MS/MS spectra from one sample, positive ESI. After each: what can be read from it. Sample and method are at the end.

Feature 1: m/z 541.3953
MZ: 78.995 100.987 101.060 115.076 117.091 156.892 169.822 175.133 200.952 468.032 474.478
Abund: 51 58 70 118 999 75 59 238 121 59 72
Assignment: Tentatively PPG (9), CC(O)COC(C)COC(C)COC(C)COC(C)COC(C)COC(C)COC(C)COC(C)CO (C27H56O10, [M+H]+). Likely class: Organooxygen compounds. (p = 0.64). Retention 109 s.
Peaks:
100.987 = C3HO4+
101.060 = C5H9O2+
115.076 = C6H11O2+
117.091 = C6H13O2+
175.133 = C9H19O3+
Chance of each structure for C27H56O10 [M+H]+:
0.64 PPG (9), CC(O)COC(C)COC(C)COC(C)COC(C)COC(C)COC(C)COC(C)COC(C)CO
0.36 something else

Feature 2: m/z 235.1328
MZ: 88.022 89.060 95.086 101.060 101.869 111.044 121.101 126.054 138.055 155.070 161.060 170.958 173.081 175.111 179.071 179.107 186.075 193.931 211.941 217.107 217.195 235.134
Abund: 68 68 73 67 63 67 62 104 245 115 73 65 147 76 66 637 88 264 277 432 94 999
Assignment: Tentative composition C14H19O3+. Retention 121 s.

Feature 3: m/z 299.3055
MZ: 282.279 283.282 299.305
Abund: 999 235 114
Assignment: Tentatively N-(2-aminoethyl)hexadecanamide, CCCCCCCCCCCCCCCC(=O)NCCN or a related isomer (C18H38N2O, [M+H]+). (p = 0.59). Retention 128 s.
Peaks:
282.279 = C18H36NO+
299.305 = C18H39N2O+ (precursor)
Chance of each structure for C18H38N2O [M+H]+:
0.59 N-(2-aminoethyl)hexadecanamide, CCCCCCCCCCCCCCCC(=O)NCCN
0.41 something else

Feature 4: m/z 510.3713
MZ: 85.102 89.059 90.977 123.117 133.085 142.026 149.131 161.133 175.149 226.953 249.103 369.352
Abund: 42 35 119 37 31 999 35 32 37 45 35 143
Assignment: Likely CC(C)CCCC(C)C1CCC2C3CC=C4CC(OP(=O)(O)OCCN)CCC4(C)C3CCC12C or a close isomer (C29H52NO4P, [M+H]+). Likely class: Steroids and steroid derivatives. (p = 0.74). Retention 133 s.
Peaks:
85.102 = C6H13+
142.026 = C2H9NO4P+
369.352 = C27H45+
Chance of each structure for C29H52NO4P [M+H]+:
0.34 CC(C)CCCC(C)C1CCC2C3CC=C4CC(OP(=O)(O)OCCN)CCC4(C)C3CCC12C
0.66 something else

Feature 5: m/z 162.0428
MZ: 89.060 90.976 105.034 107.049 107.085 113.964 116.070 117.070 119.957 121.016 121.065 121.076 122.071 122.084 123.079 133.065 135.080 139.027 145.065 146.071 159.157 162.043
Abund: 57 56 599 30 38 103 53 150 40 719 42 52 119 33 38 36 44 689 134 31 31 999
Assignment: Likely calcium adduct ion: CaC2H10N4O2+. (p = 0.67). Retention 135 s.

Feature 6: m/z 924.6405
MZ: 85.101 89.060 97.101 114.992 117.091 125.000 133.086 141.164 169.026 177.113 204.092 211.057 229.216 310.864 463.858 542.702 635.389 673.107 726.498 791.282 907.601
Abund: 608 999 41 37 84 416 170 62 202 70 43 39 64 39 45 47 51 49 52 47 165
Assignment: Ion C44H95NO16P+, likely [M+NH4]+ of C44H91O16P; structure open. (p = 0.81). Retention 145 s.
Peaks:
85.101 = C6H13+
89.060 = C4H9O2+
97.101 = C7H13+
117.091 = C6H13O2+
125.000 = C2H6O4P+
133.086 = C6H13O3+
141.164 = C10H21+
169.026 = C4H10O5P+
177.113 = C8H17O4+
229.216 = C14H29O2+
Chance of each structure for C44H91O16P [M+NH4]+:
0.20 CCCCCCCCCCOCCOCCOCCOCCOCCOCCOP(=O)(O)OCCOCCOCCOCCOCCOCCOCCCCCCCCCC
0.03 CCCCCCCCCCOCCOCCOCCOCCOCCOCCOCCOCCOCCOCCOCCOCCOP(=O)(O)OCCCCCCCCCC (in silico)
0.77 something else

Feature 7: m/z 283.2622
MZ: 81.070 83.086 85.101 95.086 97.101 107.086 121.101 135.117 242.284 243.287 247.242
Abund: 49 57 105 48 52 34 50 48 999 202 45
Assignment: Ion C18H35O2+, likely [M+H]+ of C18H34O2; structure open. Some main peaks are unassigned, so the spectrum may be mixed. Retention 145 s.

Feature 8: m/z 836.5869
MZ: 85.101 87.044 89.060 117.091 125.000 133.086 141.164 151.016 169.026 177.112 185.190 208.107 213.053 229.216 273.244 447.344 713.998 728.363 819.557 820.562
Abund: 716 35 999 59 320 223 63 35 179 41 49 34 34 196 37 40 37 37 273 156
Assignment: Mass differences fit NH3 to 819.557. Retention 147 s.

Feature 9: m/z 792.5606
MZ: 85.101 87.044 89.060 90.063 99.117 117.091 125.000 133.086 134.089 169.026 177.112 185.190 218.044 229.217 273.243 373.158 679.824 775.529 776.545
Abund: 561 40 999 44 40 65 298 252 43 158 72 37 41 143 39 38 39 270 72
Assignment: Unassigned. Retention 147 s.

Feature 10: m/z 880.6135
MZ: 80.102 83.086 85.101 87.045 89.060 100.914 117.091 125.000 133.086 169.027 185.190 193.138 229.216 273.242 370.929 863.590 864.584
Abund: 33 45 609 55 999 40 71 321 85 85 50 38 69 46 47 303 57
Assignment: Mass differences fit NH3 to 863.590. Retention 149 s.

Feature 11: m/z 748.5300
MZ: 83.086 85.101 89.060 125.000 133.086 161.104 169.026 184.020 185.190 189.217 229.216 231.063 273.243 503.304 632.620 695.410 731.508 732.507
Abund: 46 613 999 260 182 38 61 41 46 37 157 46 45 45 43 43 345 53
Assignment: Likely CCCCCCCCCCOCCOCCOCCOCCOP(=O)(O)OCCOCCOCCOCCOCCCCCCCCCC or a close isomer (C36H75O12P, [M+NH4]+). Likely class: Organic phosphoric acids and derivatives. (p = 0.72). Retention 156 s.
Peaks:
83.086 = C6H11+
85.101 = C6H13+
89.060 = C4H9O2+
125.000 = C2H6O4P+
133.086 = C6H13O3+
169.026 = C4H10O5P+
185.190 = C12H25O+
229.216 = C14H29O2+
231.063 = C6H16O7P+
273.243 = C16H33O3+
731.508 = C36H76O12P+
732.507 = C35H75NO12P+
Chance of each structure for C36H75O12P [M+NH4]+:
0.72 CCCCCCCCCCOCCOCCOCCOCCOP(=O)(O)OCCOCCOCCOCCOCCCCCCCCCC
0.28 something else

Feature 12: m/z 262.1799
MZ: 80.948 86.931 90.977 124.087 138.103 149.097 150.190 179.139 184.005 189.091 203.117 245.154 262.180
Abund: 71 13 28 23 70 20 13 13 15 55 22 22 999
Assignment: Tentative composition C16H24NO2+. Retention 170 s.

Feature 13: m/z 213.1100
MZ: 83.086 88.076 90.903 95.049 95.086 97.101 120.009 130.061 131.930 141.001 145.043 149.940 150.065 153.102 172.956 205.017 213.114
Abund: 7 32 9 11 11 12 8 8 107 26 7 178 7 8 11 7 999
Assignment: Reads as inorganic or metal-containing ion. (p = 0.80). Retention 319 s.

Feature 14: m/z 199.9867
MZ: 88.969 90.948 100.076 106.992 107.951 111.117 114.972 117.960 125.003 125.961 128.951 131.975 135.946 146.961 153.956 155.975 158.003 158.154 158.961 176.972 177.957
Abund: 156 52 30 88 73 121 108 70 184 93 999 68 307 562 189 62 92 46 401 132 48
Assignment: Reads as inorganic or metal-containing ion. (p = 0.80). Retention 475 s.

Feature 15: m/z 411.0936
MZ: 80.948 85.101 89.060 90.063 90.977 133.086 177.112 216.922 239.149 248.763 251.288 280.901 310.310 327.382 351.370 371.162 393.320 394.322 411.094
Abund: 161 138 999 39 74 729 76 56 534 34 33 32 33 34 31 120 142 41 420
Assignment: Unknown. Retention 539 s.

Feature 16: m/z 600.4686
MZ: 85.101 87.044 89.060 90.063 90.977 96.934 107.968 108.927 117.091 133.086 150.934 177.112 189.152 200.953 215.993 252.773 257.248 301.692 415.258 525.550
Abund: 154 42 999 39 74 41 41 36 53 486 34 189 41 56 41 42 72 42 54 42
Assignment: Likely Polidocanol, CCCCCCCCCCCCOCCOCCOCCOCCOCCOCCOCCOCCOCCO or a close isomer (C30H62O10, [M+NH4]+). This scan alone may not settle the call. (p = 0.80). Retention 547 s.
Peaks:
85.101 = C6H13+
87.044 = C4H7O2+
89.060 = C4H9O2+
117.091 = C6H13O2+
133.086 = C6H13O3+
177.112 = C8H17O4+
257.248 = C16H33O2+
Chance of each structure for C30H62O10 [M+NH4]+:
0.80 Polidocanol, CCCCCCCCCCCCOCCOCCOCCOCCOCCOCCOCCOCCOCCO
0.20 something else

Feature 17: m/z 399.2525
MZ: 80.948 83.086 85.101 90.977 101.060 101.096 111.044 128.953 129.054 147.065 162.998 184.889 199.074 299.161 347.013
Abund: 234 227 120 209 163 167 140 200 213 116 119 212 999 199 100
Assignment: Tentatively Tri(butoxyethyl)phosphate, CCCCOCCOP(=O)(OCCOCCCC)OCCOCCCC or a related isomer (C18H39O7P, [M+H]+). Likely class: Organic phosphoric acids and derivatives. (p = 0.70). Retention 554 s.
Peaks:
83.086 = C6H11+
85.101 = C6H13+
101.060 = C5H9O2+
101.096 = C6H13O+
111.044 = C6H7O2+
129.054 = C6H9O3+
147.065 = C6H11O4+
199.074 = C6H16O5P+
299.161 = C12H28O6P+
Chance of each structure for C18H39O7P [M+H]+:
0.35 Tri(butoxyethyl)phosphate, CCCCOCCOP(=O)(OCCOCCCC)OCCOCCCC
0.12 tris(6-hydroxyhexyl) phosphate, O=P(OCCCCCCO)(OCCCCCCO)OCCCCCCO
0.04 tris[2-(2-methylpropoxy)ethyl] phosphate, CC(C)COCCOP(=O)(OCCOCC(C)C)OCCOCC(C)C
0.49 something else

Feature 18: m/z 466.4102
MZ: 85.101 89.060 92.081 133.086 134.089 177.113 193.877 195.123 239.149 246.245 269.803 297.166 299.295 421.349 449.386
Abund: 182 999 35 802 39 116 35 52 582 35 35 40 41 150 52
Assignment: Tentatively CCCCCCCCCCCCCCCOCCOCCOCCOCCOCCO or a related isomer (C25H52O6, [M+NH4]+). Likely class: Organooxygen compounds. (p = 0.52). Retention 579 s.
Peaks:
85.101 = C6H13+
195.123 = C8H19O5+
239.149 = C10H23O6+
449.386 = C25H53O6+
Chance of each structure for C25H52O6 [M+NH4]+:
0.52 CCCCCCCCCCCCCCCOCCOCCOCCOCCOCCO
0.48 something else

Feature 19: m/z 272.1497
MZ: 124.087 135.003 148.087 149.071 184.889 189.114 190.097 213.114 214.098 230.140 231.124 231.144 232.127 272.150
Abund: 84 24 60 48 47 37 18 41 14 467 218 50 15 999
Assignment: Tentative composition C14H18N5O+. This ion alone may not settle the call. (p = 0.72). Retention 588 s.
Peaks:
124.087 = C6H10N3+
148.087 = C8H10N3+
149.071 = C8H9N2O+
189.114 = C10H13N4+
213.114 = C12H13N4+
230.140 = C12H16N5+
231.124 = C12H15N4O+
272.150 = C14H18N5O+ (precursor)

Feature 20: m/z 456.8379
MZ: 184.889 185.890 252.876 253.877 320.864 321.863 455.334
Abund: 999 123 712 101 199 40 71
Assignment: Reads as inorganic or metal-containing ion. (p = 0.80). Retention 589 s.

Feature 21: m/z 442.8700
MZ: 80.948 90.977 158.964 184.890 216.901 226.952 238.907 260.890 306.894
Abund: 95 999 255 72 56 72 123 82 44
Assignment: Reads as inorganic or metal-containing ion. (p = 0.80). Retention 593 s.

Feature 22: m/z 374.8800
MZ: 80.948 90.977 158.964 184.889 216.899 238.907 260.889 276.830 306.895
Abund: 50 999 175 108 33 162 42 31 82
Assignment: Reads as inorganic or metal-containing ion. (p = 0.80). Retention 594 s.

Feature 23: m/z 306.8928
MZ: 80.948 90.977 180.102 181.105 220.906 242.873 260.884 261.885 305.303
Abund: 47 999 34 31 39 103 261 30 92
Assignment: Reads as inorganic or metal-containing ion. (p = 0.80). Retention 599 s.

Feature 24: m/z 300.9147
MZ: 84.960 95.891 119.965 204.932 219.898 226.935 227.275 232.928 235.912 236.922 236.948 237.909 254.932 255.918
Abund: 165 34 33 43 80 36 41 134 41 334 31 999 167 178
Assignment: Reads as inorganic or metal-containing ion. (p = 0.80). Retention 633 s.

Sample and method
Acquired on: Q Exactive
Run type: blank
Data set: ONR RatStudy
Keywords: Sleep Deprivation
